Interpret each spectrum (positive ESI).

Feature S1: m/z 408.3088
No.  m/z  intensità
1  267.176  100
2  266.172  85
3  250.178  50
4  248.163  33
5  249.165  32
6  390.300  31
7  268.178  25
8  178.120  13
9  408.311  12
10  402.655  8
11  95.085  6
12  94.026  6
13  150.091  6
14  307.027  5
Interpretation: Best ion formula, uncertain: C24H42NO4+. This scan alone may not settle the call. RT 27.0 min.

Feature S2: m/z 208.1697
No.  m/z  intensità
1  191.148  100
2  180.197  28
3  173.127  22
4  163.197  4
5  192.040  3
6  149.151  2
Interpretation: Best ion formula, uncertain: C13H22NO+. Some main peaks are unassigned, so the spectrum may be mixed. RT 27.2 min.

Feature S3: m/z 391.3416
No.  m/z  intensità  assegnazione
1  149.023  100
2  131.070  31  C6H11O3+
3  149.081  31  C6H13O4+
4  133.086  22
5  167.091  20  C6H15O5+
6  167.034  13
7  115.075  11  C6H11O2+
8  101.059  7  C5H9O2+
9  119.070  6  C5H11O3+
10  93.054  6  C3H9O3+
11  97.101  3
12  105.055  2
13  231.231  2
14  285.151  2
Interpretation: Ion C22H47O5+, likely [M+H]+ of C22H46O5; structure open. RT 27.2 min.
Candidates for C22H46O5 [M+H]+, with the chance of each: CC(C)CCCC(C)CCCC(C)CCCOCC(O)COCC(O)CO, p=0.28; 3-(3-hexadecoxy-2-hydroxypropoxy)propane-1,2-diol, CCCCCCCCCCCCCCCCOCC(O)COCC(O)CO, p=0.13; CCCCC(CC)COCC(O)COCC(O)COCC(CC)CCCC, p=0.07; none of these, p=0.52

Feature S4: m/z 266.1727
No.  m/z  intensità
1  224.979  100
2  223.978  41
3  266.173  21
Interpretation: Best ion formula, uncertain: C13H25NNaO3+. This ion alone may not settle the call. Some main peaks are unassigned, so the spectrum may be mixed. RT 27.3 min.

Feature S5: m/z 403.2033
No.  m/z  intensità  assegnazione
1  347.140  100  C19H24O4P+ (loss of C4H8)
2  291.078  80  C15H16O4P+
3  403.203  48  C23H32O4P+ precursor
4  283.263  11
5  300.326  4
6  284.268  3
7  361.355  2
Interpretation: Best ion formula, uncertain: C23H32O4P+. RT 27.6 min.
Candidates for C23H31O4P [M+H]+, with the chance of each: Cc1cc2c(c(C(C)(C)C)c1)OP(=O)(O)Oc1c(cc(C)cc1C(C)(C)C)C2, p=0.16; none of these, p=0.84

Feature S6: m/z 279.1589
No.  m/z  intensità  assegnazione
1  149.023  100  C8H5O3+
2  201.045  22
3  123.116  13  C9H15+
4  219.057  13
5  127.959  11
6  109.101  10  C8H13+
7  149.135  10
8  99.116  9  C7H15+
9  161.875  9
10  261.254  9
11  263.330  8
12  268.849  8
Interpretation: Ion C16H23O4+, likely [M+H]+ of C16H22O4; structure open. Class: Benzene and substituted derivatives. This scan alone may not settle the call. RT 27.8 min.
Candidates for C16H22O4 [M+H]+, with the chance of each: Dibutyl phthalate, CCCCOC(=O)c1ccccc1C(=O)OCCCC, p=0.31; Octyl hydrogen phthalate, CCCCCCCCOC(=O)c1ccccc1C(=O)O, p=0.03; Diisobutyl phthalate, CC(C)COC(=O)c1ccccc1C(=O)OCC(C)C, p=0.03; none of these, p=0.63

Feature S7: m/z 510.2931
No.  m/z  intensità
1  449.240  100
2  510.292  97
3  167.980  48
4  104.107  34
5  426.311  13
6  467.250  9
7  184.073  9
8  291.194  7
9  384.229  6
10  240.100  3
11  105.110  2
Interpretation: Fragments with one fitting formula: 104.107 C5H14NO+. Ranked ion formulas (unconfirmed): C27H41N3NaO5+ (score 0.10, explains 94%). RT 27.8 min.

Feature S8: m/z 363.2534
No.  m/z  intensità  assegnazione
1  149.023  100  C8H5O3+
2  95.086  5  C7H11+
3  151.111  3
4  144.130  3
5  148.178  3
6  291.324  3
7  165.163  3
Interpretation: Tentatively Diheptyl phthalate, CCCCCCCOC(=O)c1ccccc1C(=O)OCCCCCCC or a related isomer (C22H34O4, [M+H]+). RT 27.9 min.
Candidates for C22H34O4 [M+H]+, with the chance of each: bis(2,4-dimethylpentan-3-yl) benzene-1,2-dicarboxylate, CC(C)C(OC(=O)c1ccccc1C(=O)OC(C(C)C)C(C)C)C(C)C, p=0.12; Diheptyl phthalate, CCCCCCCOC(=O)c1ccccc1C(=O)OCCCCCCC, p=0.08; Diisoheptyl phthalate, CC(C)CCCCOC(=O)c1ccccc1C(=O)OCCCCC(C)C, p=0.07; bis(2-ethylpentyl) benzene-1,2-dicarboxylate, CCCC(CC)COC(=O)c1ccccc1C(=O)OCC(CC)CCC, p=0.03; none of these, p=0.70

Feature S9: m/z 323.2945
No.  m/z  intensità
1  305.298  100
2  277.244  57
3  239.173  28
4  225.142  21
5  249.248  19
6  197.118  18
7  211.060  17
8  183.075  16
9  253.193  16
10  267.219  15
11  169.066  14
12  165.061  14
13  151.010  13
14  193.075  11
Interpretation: Ion formula C21H39O2+; adduct and structure open. This scan alone may not settle the call. Some main peaks are unassigned, so the spectrum may be mixed. RT 28.2 min.

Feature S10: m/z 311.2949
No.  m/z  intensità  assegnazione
1  311.294  100  C20H39O2+ precursor
2  253.890  11
3  128.953  7
4  293.284  6  C20H37O+ (loss of H2O)
5  123.116  4  C9H15+
6  109.101  3  C8H13+
7  111.117  3  C8H15+
8  161.096  3
9  135.044  3
10  167.143  3  C11H19O+
11  143.106  3  C8H15O2+
12  95.085  3  C7H11+
13  149.132  3  C11H17+
14  97.101  3  C7H13+
Interpretation: Ion formula C20H39O2+; adduct and structure open. RT 28.2 min.

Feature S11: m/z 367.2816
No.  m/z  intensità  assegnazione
1  367.283  100  C20H40NaO4+ precursor
2  109.101  12  C8H13+
3  123.117  10  C9H15+
4  151.148  7  C11H19+
5  137.132  6  C10H17+
6  95.085  5  C7H11+
7  97.101  5  C7H13+
8  111.116  5  C8H15+
9  125.132  3  C9H17+
10  128.953  3
11  349.343  2
12  149.133  2  C11H17+
13  165.164  2  C12H21+
14  205.197  2
Interpretation: Best ion formula, uncertain: C20H40NaO4+. RT 28.3 min.

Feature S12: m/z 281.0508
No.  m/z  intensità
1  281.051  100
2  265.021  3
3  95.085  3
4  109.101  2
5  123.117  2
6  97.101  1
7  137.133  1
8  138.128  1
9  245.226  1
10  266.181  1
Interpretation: No confident match or formula. RT 28.4 min.

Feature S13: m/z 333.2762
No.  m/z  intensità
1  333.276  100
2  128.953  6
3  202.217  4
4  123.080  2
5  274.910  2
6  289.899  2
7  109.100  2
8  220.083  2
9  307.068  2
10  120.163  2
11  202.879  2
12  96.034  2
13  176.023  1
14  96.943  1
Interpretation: Best ion formula, uncertain: C20H38NaO2+. This ion alone may not settle the call. RT 28.4 min.

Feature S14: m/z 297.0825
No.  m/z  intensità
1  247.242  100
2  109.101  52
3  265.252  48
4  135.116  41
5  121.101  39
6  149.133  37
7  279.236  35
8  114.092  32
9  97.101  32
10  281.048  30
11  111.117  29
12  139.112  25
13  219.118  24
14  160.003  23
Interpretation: No annotation. RT 28.5 min.

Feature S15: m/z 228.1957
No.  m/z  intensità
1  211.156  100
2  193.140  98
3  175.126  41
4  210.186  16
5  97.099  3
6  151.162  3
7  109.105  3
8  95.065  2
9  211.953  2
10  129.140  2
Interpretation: Best ion formula, uncertain: C13H26NO2+. This scan alone may not settle the call. Some main peaks are unassigned, so the spectrum may be mixed. RT 28.6 min.

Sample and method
Species: Homo sapiens
MS platform: LTQ Orbitrap Velos
Preparation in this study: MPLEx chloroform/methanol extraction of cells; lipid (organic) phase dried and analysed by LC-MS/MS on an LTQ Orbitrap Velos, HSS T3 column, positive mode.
Sample: method: lipidomics LC-MS/MS, positive mode, HSS T3, LTQ Orbitrap Velos; material: primary lung fibroblasts; time: 48 h; treatment: icMERS-CoV infection
Project: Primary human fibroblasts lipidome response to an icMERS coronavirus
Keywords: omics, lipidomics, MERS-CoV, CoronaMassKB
